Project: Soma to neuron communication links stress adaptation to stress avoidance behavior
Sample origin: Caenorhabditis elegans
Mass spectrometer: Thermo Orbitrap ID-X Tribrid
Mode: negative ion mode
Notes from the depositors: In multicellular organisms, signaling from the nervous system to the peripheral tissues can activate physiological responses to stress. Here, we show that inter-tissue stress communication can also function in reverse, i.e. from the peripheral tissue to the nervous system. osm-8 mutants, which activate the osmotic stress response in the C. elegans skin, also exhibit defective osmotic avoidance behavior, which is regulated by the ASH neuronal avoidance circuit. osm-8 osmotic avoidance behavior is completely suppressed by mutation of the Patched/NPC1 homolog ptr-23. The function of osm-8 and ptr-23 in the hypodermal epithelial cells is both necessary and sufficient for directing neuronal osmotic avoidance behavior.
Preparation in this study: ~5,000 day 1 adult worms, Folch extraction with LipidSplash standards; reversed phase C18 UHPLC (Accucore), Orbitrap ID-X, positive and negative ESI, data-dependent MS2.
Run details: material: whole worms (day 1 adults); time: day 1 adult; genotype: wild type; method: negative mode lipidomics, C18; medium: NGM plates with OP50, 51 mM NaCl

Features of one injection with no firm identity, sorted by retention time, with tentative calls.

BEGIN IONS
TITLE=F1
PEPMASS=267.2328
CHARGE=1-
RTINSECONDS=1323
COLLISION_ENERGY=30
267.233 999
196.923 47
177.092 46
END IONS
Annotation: Best ion formula, uncertain: C17H31O2-. This scan alone may not settle the call.

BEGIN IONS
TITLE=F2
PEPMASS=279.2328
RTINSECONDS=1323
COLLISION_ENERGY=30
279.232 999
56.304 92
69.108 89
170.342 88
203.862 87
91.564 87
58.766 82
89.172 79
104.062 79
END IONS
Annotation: Ion formula C18H31O2-; adduct and structure open. This scan alone may not settle the call.

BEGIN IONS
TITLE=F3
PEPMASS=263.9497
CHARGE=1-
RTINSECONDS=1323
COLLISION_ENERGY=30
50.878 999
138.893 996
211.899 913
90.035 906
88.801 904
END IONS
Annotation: Reads as inorganic or metal-containing ion. This scan alone may not settle the call. (p = 0.78)

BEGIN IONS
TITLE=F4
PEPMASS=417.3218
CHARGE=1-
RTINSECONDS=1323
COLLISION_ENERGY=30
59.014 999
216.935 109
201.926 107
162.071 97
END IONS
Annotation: Best ion formula, uncertain: C23H45O6-. (p = 0.87).
Fragment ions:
- 59.014: C2H3O2-

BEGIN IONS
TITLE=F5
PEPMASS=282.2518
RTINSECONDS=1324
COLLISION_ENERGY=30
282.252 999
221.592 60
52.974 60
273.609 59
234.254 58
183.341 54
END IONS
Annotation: Best ion formula, uncertain: C18H33O2-. The selected precursor is its M+1 isotope peak.

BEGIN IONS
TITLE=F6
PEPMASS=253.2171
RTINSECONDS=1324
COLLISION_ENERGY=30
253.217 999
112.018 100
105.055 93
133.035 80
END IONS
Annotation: Best ion formula, uncertain: C16H29O2-. This scan alone may not settle the call.

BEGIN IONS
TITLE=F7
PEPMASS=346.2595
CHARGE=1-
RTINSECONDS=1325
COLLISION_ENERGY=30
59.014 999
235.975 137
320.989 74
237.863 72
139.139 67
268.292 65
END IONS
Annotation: Best ion formula, uncertain: C18H36NO5-. (p = 0.86).
Fragment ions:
- 59.014: C2H3O2-

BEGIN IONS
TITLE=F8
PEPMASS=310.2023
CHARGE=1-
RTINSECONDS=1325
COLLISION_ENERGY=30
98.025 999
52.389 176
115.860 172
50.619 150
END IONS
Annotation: Ion formula C17H28NO4-; adduct and structure open. This scan alone may not settle the call. (p = 0.92).
Fragment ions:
- 98.025: C4H4NO2-

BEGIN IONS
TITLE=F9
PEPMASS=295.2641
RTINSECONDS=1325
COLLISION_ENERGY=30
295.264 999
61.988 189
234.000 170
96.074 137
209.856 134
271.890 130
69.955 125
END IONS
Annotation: Ion formula C19H35O2-; adduct and structure open. This scan alone may not settle the call.

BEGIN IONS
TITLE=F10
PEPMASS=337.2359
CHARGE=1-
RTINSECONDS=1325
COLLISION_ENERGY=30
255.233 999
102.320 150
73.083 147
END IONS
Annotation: Best ion formula, uncertain: C18H34NaO4-. Another ion of the same compound would help confirm this. (p = 0.80).
Fragment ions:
- 255.233: C16H31O2- (loss of C2H3NaO2)

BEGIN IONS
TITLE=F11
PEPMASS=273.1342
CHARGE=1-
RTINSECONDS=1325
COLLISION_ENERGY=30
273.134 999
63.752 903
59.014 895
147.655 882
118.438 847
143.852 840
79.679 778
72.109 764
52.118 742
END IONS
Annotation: Best ion formula, uncertain: C13H21O6-. This scan alone may not settle the call. Some main peaks are unassigned, so the spectrum may be mixed.

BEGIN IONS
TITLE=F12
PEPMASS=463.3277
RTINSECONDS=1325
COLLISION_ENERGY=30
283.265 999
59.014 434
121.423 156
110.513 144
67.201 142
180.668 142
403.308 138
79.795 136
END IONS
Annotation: Ion formula C24H47O8-; adduct and structure open. Another ion of the same compound would help confirm this. (p = 0.94).
Fragment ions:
- 283.265: C18H35O2-
- 59.014: C2H3O2-

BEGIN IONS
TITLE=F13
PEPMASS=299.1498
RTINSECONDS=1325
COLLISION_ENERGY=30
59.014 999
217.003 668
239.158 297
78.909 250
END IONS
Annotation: Best ion formula, uncertain: C15H23O6-. This scan alone may not settle the call. The spectrum may be mixed.

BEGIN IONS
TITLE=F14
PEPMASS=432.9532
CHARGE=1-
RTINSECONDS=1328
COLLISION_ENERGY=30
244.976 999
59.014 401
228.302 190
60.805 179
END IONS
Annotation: Reads as inorganic or metal-containing ion. This scan alone may not settle the call. (p = 0.78)

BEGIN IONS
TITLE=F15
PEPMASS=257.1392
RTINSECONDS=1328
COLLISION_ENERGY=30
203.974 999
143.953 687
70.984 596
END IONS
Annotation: Best ion formula, uncertain: C13H21O5-. This scan alone may not settle the call. The spectrum may be mixed.

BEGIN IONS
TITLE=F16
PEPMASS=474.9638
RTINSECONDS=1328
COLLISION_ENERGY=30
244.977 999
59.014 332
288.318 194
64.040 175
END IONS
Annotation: Reads as inorganic or metal-containing ion. This scan alone may not settle the call. (p = 0.78)
